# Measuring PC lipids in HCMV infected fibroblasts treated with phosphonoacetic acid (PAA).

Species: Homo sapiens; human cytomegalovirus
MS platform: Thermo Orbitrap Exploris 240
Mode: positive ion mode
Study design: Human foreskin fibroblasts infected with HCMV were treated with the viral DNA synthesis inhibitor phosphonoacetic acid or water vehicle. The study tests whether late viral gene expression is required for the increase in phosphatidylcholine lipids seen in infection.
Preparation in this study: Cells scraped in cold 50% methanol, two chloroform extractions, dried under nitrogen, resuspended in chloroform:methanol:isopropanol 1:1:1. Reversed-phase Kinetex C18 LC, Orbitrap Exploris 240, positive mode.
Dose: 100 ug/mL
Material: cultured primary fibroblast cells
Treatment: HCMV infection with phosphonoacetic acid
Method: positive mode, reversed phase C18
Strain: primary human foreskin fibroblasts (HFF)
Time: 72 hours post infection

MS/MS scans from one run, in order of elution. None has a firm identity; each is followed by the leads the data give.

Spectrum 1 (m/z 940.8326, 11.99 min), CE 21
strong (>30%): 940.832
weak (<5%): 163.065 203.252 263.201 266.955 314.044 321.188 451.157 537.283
Tentative composition C60H110NO6+.

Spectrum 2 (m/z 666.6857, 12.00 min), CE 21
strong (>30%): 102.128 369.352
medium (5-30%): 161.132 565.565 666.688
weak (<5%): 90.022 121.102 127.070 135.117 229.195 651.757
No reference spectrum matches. No confident formula. The spectrum may be mixed.

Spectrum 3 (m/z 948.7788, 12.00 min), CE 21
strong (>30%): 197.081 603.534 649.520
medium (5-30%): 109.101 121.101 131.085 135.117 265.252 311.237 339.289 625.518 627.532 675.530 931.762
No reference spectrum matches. No confident formula.
